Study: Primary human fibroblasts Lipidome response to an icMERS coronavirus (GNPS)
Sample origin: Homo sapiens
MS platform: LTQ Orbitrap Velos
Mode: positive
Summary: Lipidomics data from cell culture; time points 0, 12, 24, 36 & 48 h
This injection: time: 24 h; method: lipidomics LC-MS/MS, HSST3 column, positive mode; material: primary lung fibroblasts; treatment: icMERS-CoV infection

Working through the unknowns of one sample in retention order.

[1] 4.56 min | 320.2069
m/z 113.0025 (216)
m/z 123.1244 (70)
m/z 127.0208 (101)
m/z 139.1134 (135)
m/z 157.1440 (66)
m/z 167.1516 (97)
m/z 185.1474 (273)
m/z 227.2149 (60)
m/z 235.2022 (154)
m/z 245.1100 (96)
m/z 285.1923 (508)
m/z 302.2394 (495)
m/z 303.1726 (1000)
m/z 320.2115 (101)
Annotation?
The ion is C15H30NO6+. This scan alone may not settle the call. Some main peaks are unassigned, so the spectrum may be mixed.

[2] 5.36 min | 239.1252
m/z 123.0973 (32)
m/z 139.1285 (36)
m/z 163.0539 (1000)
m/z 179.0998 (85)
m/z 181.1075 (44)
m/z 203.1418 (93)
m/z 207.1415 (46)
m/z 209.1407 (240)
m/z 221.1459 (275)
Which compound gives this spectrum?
Ion formula probably C11H20NaO4+. This spectrum alone may not be enough to confirm it. Some main peaks are unassigned, so the spectrum may be mixed.

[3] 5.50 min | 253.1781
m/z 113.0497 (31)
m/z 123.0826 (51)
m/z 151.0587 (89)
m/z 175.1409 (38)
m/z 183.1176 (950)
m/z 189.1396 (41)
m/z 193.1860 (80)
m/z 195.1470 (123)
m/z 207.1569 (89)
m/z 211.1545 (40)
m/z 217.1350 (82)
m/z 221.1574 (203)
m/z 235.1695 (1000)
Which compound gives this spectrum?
Ion formula probably C15H25O3+.
Peak formulas, by exact mass: 183.1176 C14H15+; 235.1695 C15H23O2+

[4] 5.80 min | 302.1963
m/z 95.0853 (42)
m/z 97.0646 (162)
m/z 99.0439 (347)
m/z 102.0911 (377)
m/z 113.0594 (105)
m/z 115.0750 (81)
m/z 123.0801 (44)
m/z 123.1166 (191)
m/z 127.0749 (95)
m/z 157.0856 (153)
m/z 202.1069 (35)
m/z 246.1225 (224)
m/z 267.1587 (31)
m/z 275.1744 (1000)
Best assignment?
By mass alone: 123.1166 C9H15+. Tentative formulas, best first: C15H28NO5+ (score 0.43, explains 93%).

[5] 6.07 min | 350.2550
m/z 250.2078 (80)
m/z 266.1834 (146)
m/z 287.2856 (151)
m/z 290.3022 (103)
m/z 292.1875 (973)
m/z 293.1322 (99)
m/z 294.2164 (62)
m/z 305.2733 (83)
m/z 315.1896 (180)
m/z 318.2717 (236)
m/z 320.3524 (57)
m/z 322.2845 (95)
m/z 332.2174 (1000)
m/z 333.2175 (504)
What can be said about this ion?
Not annotated.

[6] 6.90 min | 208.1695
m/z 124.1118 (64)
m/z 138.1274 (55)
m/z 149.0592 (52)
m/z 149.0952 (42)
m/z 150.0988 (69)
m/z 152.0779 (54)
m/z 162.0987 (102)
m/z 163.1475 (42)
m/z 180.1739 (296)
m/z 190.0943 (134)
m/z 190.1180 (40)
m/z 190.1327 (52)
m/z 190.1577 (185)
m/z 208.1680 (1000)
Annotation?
Ion formula probably C13H22NO+.
Peak formulas, by exact mass: 124.1118 C8H14N+; 138.1274 C9H16N+; 149.0952 C10H13O+; 163.1475 C12H19+; 180.1739 C12H22N+; 190.1577 C13H20N+; 208.1680 precursor

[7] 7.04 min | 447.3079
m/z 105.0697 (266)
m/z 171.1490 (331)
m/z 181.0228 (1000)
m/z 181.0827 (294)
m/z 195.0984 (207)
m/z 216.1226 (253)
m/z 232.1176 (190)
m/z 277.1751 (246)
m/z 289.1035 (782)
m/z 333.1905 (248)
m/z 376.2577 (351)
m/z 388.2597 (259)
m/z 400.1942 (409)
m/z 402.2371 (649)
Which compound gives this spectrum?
By mass alone: 105.0697 C8H9+.

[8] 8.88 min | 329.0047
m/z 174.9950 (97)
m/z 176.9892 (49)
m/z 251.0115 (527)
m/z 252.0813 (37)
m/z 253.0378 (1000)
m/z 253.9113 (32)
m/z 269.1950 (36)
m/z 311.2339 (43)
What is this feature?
The ion is C10H14KN2O4S2+. This scan alone may not settle the call. Some main peaks are unassigned, so the spectrum may be mixed.

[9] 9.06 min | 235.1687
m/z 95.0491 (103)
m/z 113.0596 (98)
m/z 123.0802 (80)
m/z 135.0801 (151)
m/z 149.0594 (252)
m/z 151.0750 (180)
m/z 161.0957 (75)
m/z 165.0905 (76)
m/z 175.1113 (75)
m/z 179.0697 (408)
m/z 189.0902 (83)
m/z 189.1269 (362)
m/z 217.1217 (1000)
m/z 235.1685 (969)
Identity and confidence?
Ion C15H23O2+, likely [M+H]+ of C15H22O2; structure open.

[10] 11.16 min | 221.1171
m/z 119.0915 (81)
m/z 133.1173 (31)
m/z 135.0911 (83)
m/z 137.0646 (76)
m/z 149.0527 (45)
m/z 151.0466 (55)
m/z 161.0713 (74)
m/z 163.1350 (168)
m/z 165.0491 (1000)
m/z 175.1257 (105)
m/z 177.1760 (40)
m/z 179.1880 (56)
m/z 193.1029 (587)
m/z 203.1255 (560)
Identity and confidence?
The ion is C13H17O3+. This scan alone may not settle the call. Some main peaks are unassigned, so the spectrum may be mixed.

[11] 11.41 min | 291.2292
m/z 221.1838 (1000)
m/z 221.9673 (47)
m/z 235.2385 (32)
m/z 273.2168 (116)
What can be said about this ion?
Tentative formulas, best first: C14H31N2O4+ (score 0.30, explains 54%).

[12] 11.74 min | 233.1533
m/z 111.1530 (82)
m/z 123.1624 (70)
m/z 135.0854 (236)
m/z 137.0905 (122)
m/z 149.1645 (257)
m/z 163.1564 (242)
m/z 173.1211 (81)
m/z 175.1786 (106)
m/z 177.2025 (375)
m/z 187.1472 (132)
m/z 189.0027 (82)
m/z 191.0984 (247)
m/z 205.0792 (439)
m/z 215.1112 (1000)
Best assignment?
Neutral losses: CH2O2 to 187.1472.

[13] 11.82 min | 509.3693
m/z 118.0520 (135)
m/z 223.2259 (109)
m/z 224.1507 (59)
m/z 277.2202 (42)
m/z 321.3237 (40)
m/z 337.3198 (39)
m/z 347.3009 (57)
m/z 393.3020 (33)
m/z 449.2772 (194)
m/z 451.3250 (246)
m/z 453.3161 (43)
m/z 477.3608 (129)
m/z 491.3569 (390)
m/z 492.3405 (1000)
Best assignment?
Neutral losses: NH3 to 492.3405, H2O to 491.3569. Tentative formulas, best first: C27H49N4O5+ (score 0.60, explains 73%). If right, neutral C27H48N4O5, [M+H]+. Assuming C27H49N4O5+: main product ions: 492.3405 C27H46N3O5+, 491.3569 C27H47N4O4+, 451.3250 C24H43N4O4+, 347.3009 C17H39N4O3+, 321.3237 C21H41N2+.

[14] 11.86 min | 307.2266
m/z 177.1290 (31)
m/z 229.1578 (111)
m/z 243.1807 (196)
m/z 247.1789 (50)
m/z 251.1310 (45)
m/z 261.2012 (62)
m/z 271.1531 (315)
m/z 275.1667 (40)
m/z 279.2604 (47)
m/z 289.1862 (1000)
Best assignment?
Ion formula probably C19H31O3+. This scan alone may not settle the call. Some main peaks are unassigned, so the spectrum may be mixed.

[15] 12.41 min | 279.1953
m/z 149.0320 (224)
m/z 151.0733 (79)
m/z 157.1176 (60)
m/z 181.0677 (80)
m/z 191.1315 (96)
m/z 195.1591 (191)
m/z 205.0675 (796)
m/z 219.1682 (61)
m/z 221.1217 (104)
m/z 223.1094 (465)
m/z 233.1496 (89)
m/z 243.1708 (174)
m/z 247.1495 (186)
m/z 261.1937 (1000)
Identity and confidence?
The ion is C17H27O3+. This scan alone may not settle the call. Some main peaks are unassigned, so the spectrum may be mixed.

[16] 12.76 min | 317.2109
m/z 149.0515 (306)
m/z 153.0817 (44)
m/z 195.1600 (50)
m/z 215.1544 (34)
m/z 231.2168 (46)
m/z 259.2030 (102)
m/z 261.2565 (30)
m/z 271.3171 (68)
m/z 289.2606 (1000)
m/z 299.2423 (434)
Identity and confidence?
The ion is C20H29O3+. This scan alone may not settle the call. Some main peaks are unassigned, so the spectrum may be mixed.

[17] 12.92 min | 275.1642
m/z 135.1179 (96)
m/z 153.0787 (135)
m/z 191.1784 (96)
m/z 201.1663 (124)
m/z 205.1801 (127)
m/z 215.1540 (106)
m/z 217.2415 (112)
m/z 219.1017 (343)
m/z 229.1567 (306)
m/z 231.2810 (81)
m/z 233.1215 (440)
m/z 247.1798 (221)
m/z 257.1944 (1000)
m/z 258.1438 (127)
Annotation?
Neutral losses: C4H8 to 219.1017. By mass alone: 135.1179 C10H15+.

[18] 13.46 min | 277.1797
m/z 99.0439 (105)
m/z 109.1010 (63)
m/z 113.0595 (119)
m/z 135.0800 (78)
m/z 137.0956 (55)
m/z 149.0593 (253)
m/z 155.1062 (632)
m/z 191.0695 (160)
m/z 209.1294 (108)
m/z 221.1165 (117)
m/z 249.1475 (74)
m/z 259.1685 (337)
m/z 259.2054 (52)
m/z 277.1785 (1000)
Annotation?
Ion C17H25O3+, likely [M+H]+ of C17H24O3; structure open.
Peak formulas, by exact mass: 99.0439 C5H7O2+; 109.1010 C8H13+; 113.0595 C6H9O2+; 135.0800 C9H11O+; 137.0956 C9H13O+; 149.0593 C9H9O2+; 155.1062 C9H15O2+; 191.0695 C11H11O3+; 221.1165 C13H17O3+; 249.1475 C15H21O3+; 259.1685 C17H23O2+; 277.1785 precursor

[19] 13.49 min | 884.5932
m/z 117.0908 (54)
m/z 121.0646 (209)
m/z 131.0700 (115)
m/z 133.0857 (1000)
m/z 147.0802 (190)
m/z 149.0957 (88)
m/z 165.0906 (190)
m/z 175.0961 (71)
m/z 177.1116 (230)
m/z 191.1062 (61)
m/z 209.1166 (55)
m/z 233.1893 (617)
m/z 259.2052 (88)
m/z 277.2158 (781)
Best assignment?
Ion C44H86NO16+, likely [M+NH4]+ of C44H82O16; structure open.
Peak formulas, by exact mass: 117.0908 C6H13O2+; 121.0646 C8H9O+; 131.0700 C6H11O3+; 133.0857 C6H13O3+; 147.0802 C10H11O+; 149.0957 C10H13O+; 165.0906 C10H13O2+; 175.0961 C8H15O4+; 177.1116 C8H17O4+; 191.1062 C12H15O2+; 209.1166 C12H17O3+; 233.1893 C16H25O+; 259.2052 C18H27O+; 277.2158 C18H29O2+
Candidates for C44H82O16 [M+NH4]+, with the chance of each: CC(C)(C)CC(C)(C)c1ccc(OCCOCCOCCOCCOCCOCCOCCOCCOCCOCCOCCOCCOCCOCCOCCO)cc1: 0.24; CCCCCCCCc1ccc(OCCOCCOCCOCCOCCOCCOCCOCCOCCOCCOCCOCCOCCOCCOCCO)cc1: 0.12; not listed: 0.64

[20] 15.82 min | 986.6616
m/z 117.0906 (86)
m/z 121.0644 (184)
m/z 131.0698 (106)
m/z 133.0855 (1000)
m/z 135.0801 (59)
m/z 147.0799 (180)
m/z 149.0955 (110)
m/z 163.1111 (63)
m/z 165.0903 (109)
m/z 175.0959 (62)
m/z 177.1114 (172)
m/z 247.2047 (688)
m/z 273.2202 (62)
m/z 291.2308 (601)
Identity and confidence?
[M+NH4]+ of C49H92O18; a weak lead is CCCCCCCCCc1ccc(OCCOCCOCCOCCOCCOCCOCCOCCOCCOCCOCCOCCOCCOCCOCCOCCOCCO)cc1 or something close to it.
Peak formulas, by exact mass: 117.0906 C6H13O2+; 121.0644 C8H9O+; 131.0698 C6H11O3+; 133.0855 C6H13O3+; 135.0801 C9H11O+; 147.0799 C10H11O+; 149.0955 C10H13O+; 163.1111 C11H15O+; 165.0903 C10H13O2+; 175.0959 C8H15O4+; 177.1114 C8H17O4+; 247.2047 C17H27O+; 273.2202 C19H29O+; 291.2308 C19H31O2+
Candidates for C49H92O18 [M+NH4]+, with the chance of each: CCCCCCCCCc1ccc(OCCOCCOCCOCCOCCOCCOCCOCCOCCOCCOCCOCCOCCOCCOCCOCCOCCO)cc1: 0.36; not listed: 0.64

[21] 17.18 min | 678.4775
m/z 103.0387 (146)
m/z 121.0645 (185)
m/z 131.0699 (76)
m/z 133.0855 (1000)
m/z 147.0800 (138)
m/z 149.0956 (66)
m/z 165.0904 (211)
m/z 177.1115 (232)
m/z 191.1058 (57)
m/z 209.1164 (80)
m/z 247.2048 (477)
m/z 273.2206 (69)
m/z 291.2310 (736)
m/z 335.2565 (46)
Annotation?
[M+NH4]+ of C35H64O11; a weak lead is CCCCCCCCCc1ccc(OCCOCCOCCOCCOCCOCCOCCOCCOCCOCCO)cc1 or something close to it.
Peak formulas, by exact mass: 103.0387 C4H7O3+; 121.0645 C8H9O+; 131.0699 C6H11O3+; 133.0855 C6H13O3+; 147.0800 C10H11O+; 149.0956 C10H13O+; 165.0904 C10H13O2+; 177.1115 C8H17O4+; 191.1058 C12H15O2+; 209.1164 C12H17O3+; 247.2048 C17H27O+; 273.2206 C19H29O+; 291.2310 C19H31O2+; 335.2565 C21H35O3+
Candidates for C35H64O11 [M+NH4]+, with the chance of each: CCCCCCCCCc1ccc(OCCOCCOCCOCCOCCOCCOCCOCCOCCOCCO)cc1: 0.18; CC(C)CC(C)CC(C)c1ccc(OCCOCCOCCOCCOCCOCCOCCOCCOCCOCCO)cc1: 0.06; CCC(C)CCC(CC)c1ccc(OCCOCCOCCOCCOCCOCCOCCOCCOCCOCCO)cc1: 0.06; CCCCCCC(C)(C)c1ccc(OCCOCCOCCOCCOCCOCCOCCOCCOCCOCCO)cc1: 0.04; CC(C)CCCCCCc1ccc(OCCOCCOCCOCCOCCOCCOCCOCCOCCOCCO)cc1: 0.03; not listed: 0.63

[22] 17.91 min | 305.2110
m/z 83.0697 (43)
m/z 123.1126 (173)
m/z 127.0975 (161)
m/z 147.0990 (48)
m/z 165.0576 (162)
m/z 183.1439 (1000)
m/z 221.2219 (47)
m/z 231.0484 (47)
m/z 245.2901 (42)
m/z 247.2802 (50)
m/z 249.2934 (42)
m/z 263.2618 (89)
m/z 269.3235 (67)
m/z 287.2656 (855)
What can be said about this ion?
The ion is C19H29O3+. This scan alone may not settle the call. Some main peaks are unassigned, so the spectrum may be mixed.

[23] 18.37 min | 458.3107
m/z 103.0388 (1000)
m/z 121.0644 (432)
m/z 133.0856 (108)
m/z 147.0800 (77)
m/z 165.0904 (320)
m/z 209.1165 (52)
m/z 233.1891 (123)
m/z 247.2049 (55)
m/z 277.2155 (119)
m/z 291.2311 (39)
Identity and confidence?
Ion C24H44NO7+, likely [M+NH4]+ of C24H40O7; structure open. Likely class: Benzene and substituted derivatives.
Peak formulas, by exact mass: 103.0388 C4H7O3+; 121.0644 C8H9O+; 147.0800 C10H11O+; 165.0904 C10H13O2+; 209.1165 C12H17O3+; 233.1891 C16H25O+; 247.2049 C17H27O+; 277.2155 C18H29O2+
Candidates for C24H40O7 [M+NH4]+, with the chance of each: CCCCCC(C)(C)c1ccc(OCCOCCOCCOCCOCC(=O)O)cc1: 0.20; CC(C)(C)CC(C)(C)c1ccc(OCCOCCOCCOCCOCC(=O)O)cc1 (in silico): 0.16; not listed: 0.64

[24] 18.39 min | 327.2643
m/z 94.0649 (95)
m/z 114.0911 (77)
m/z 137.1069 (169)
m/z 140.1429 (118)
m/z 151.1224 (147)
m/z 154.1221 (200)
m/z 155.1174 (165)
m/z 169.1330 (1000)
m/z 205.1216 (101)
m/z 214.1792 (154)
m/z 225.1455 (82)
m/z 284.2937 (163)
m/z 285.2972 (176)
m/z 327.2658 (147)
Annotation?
By mass alone: 151.1224 C9H15N2+, 140.1429 C9H18N+, 137.1069 C8H13N2+, 94.0649 C6H8N+.

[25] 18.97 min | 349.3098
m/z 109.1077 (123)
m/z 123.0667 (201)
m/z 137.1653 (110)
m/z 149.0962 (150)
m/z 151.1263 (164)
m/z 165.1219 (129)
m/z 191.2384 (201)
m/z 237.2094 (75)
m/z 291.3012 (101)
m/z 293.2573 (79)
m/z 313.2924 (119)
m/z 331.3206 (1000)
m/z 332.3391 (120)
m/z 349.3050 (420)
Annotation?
The ion is C23H41O2+. This scan alone may not settle the call. Some main peaks are unassigned, so the spectrum may be mixed.

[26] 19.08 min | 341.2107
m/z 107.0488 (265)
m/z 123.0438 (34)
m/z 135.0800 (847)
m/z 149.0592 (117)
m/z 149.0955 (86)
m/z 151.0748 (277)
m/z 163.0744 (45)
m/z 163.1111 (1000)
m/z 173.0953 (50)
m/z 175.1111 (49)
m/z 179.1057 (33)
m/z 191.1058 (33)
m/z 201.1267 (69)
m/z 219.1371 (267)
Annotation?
Ion C22H29O3+, likely [M+H]+ of C22H28O3; structure open.
Peak formulas, by exact mass: 107.0488 C7H7O+; 135.0800 C9H11O+; 149.0592 C9H9O2+; 149.0955 C10H13O+; 151.0748 C9H11O2+; 163.0744 C10H11O2+; 163.1111 C11H15O+; 173.0953 C12H13O+; 175.1111 C12H15O+; 201.1267 C14H17O+; 219.1371 C14H19O2+

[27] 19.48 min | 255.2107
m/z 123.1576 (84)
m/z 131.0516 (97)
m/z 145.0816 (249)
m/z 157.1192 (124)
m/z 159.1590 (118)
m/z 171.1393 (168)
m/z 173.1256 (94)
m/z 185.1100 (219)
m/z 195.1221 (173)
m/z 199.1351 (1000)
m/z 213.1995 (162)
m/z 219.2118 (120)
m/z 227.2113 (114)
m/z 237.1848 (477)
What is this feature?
Ion formula probably C19H27+. This scan alone may not settle the call. Some main peaks are unassigned, so the spectrum may be mixed.

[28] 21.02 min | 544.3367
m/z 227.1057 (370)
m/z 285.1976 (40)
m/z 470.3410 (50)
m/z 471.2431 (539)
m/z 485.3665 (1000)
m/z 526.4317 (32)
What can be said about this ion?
Ion formula probably C26H52NNaO7P+.

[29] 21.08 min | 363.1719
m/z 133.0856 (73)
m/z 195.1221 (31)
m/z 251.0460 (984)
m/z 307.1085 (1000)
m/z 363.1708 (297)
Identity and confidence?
Ion C20H28O4P+, likely [M+H]+ of C20H27O4P; structure open. Likely class: Organic phosphoric acids and derivatives.
Peak formulas, by exact mass: 251.0460 C12H12O4P+; 307.1085 C16H20O4P+; 363.1708 precursor
Candidates for C20H27O4P [M+H]+, with the chance of each: bis(4-tert-butylphenyl) hydrogen phosphate, CC(C)(C)c1ccc(OP(=O)(O)Oc2ccc(C(C)(C)C)cc2)cc1: 0.28; bis(2-tert-butylphenyl) hydrogen phosphate, CC(C)(C)c1ccccc1OP(=O)(O)Oc1ccccc1C(C)(C)C: 0.08; not listed: 0.64
